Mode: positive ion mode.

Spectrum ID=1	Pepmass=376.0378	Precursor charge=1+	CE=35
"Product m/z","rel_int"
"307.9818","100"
Ion formula C15H17Cl3N3O2+; adduct and structure open. This scan alone may not settle the call. Observed at 38.7 min.

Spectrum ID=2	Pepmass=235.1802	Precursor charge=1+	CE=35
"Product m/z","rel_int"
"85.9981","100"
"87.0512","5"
Best ion formula, uncertain: C14H23N2O+. Much of the strong signal is not assigned to this ion. Observed at 38.7 min.

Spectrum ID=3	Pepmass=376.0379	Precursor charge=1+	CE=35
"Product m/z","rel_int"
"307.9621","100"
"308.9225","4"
Best ion formula, uncertain: C15H17Cl3N3O2+. This scan alone may not settle the call. Much of the strong signal is not assigned to this ion. Observed at 38.7 min.

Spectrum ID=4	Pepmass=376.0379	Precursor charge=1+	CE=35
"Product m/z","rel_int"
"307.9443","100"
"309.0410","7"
Best ion formula, uncertain: C15H17Cl3N3O2+. This scan alone may not settle the call. Much of the strong signal is not assigned to this ion. Observed at 38.8 min.

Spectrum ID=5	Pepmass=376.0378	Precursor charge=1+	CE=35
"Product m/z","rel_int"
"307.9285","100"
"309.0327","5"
Ion formula C15H17Cl3N3O2+; adduct and structure open. This scan alone may not settle the call. Much of the strong signal is not assigned to this ion. Observed at 38.8 min.

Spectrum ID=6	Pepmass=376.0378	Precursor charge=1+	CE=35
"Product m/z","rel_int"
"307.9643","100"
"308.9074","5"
Tentatively Prochloraz, CCCN(CCOc1c(Cl)cc(Cl)cc1Cl)C(=O)n1ccnc1 or a related isomer (C15H16Cl3N3O2, [M+H]+). Observed at 38.8 min.
Chance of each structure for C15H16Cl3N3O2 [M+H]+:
  47% Prochloraz, CCCN(CCOc1c(Cl)cc(Cl)cc1Cl)C(=O)n1ccnc1
  53% not listed

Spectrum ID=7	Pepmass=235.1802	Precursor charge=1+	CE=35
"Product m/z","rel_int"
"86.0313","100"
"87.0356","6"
Best ion formula, uncertain: C14H23N2O+. Much of the strong signal is not assigned to this ion. Observed at 38.9 min.

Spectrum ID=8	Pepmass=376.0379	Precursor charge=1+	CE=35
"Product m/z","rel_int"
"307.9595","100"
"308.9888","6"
Best ion formula, uncertain: C15H17Cl3N3O2+. This scan alone may not settle the call. Much of the strong signal is not assigned to this ion. Observed at 38.9 min.

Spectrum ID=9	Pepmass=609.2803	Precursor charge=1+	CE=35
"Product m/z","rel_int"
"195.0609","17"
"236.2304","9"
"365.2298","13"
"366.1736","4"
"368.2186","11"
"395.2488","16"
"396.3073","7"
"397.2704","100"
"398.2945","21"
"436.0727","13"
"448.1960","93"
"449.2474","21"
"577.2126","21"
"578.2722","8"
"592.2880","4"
Ion formula C33H41N2O9+; adduct and structure open. Observed at 38.9 min.

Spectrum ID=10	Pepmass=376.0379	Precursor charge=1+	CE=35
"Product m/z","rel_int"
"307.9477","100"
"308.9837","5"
Ion formula C15H17Cl3N3O2+; adduct and structure open. This scan alone may not settle the call. Much of the strong signal is not assigned to this ion. Observed at 38.9 min.

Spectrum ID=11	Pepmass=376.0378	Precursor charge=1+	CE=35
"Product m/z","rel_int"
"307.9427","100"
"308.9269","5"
Best ion formula, uncertain: C15H17Cl3N3O2+. This scan alone may not settle the call. Much of the strong signal is not assigned to this ion. Observed at 38.9 min.

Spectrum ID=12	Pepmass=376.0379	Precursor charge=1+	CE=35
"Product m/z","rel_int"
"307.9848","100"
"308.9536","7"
Best ion formula, uncertain: C15H17Cl3N3O2+. This scan alone may not settle the call. Much of the strong signal is not assigned to this ion. Observed at 38.9 min.

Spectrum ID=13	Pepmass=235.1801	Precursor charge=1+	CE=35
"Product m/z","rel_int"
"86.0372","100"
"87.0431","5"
Best ion formula, uncertain: C14H23N2O+. Much of the strong signal is not assigned to this ion. Observed at 39.0 min.

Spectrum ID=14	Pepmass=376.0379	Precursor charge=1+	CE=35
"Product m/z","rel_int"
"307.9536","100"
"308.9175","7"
Best ion formula, uncertain: C15H17Cl3N3O2+. This scan alone may not settle the call. Much of the strong signal is not assigned to this ion. Observed at 39.0 min.

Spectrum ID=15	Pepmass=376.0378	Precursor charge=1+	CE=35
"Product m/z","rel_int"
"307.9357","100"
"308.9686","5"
Best ion formula, uncertain: C15H17Cl3N3O2+. This scan alone may not settle the call. Much of the strong signal is not assigned to this ion. Observed at 39.0 min.

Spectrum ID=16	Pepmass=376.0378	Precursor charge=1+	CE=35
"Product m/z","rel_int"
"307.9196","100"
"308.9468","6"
Best ion formula, uncertain: C15H17Cl3N3O2+. This scan alone may not settle the call. Much of the strong signal is not assigned to this ion. Observed at 39.0 min.

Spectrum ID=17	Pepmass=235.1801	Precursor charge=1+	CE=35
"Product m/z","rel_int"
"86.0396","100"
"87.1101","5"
Best ion formula, uncertain: C14H23N2O+. Much of the strong signal is not assigned to this ion. Observed at 39.0 min.

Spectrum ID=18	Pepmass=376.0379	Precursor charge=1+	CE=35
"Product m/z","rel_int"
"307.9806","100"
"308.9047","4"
Best ion formula, uncertain: C15H17Cl3N3O2+. This scan alone may not settle the call. Observed at 39.0 min.

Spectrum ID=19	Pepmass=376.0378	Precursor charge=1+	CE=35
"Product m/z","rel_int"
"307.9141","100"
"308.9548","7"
Best ion formula, uncertain: C15H17Cl3N3O2+. This scan alone may not settle the call. Much of the strong signal is not assigned to this ion. Observed at 39.1 min.

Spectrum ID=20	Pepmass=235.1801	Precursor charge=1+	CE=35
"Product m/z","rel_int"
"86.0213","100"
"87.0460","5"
Best ion formula, uncertain: C14H23N2O+. Much of the strong signal is not assigned to this ion. Observed at 39.1 min.

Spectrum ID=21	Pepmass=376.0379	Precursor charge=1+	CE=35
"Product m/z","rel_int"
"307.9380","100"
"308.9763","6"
Ion formula C15H17Cl3N3O2+; adduct and structure open. This scan alone may not settle the call. Much of the strong signal is not assigned to this ion. Observed at 39.1 min.

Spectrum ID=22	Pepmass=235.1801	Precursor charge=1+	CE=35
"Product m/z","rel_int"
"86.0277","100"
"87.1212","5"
Best ion formula, uncertain: C14H23N2O+. Much of the strong signal is not assigned to this ion. Observed at 39.1 min.

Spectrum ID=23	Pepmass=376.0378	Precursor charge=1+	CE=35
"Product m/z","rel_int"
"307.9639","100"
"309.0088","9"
[M+H]+ of C15H16Cl3N3O2; best candidate, uncertain: Prochloraz, CCCN(CCOc1c(Cl)cc(Cl)cc1Cl)C(=O)n1ccnc1. This scan alone may not settle the call. Observed at 39.1 min.
Chance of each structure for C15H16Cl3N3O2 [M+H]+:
  68% Prochloraz, CCCN(CCOc1c(Cl)cc(Cl)cc1Cl)C(=O)n1ccnc1
  32% not listed

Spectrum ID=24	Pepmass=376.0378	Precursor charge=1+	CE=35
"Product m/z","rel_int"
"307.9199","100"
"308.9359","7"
Ion formula C15H17Cl3N3O2+; adduct and structure open. This scan alone may not settle the call. Much of the strong signal is not assigned to this ion. Observed at 39.2 min.

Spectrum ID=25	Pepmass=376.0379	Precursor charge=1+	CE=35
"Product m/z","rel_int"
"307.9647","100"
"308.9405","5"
[M+H]+ of C15H16Cl3N3O2; best candidate, uncertain: Prochloraz, CCCN(CCOc1c(Cl)cc(Cl)cc1Cl)C(=O)n1ccnc1. This scan alone may not settle the call. Observed at 39.2 min.
Chance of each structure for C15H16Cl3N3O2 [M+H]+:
  69% Prochloraz, CCCN(CCOc1c(Cl)cc(Cl)cc1Cl)C(=O)n1ccnc1
  31% not listed

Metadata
Source given for the study: Cucurbita maxima
Mass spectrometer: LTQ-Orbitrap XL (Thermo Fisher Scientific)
This injection: isolate: KDRI2022_SE67_CM0001; tissue: fruit; treatment: raw; organism: Cucurbita maxima
Data set: LC-MS analysis of boiled squash
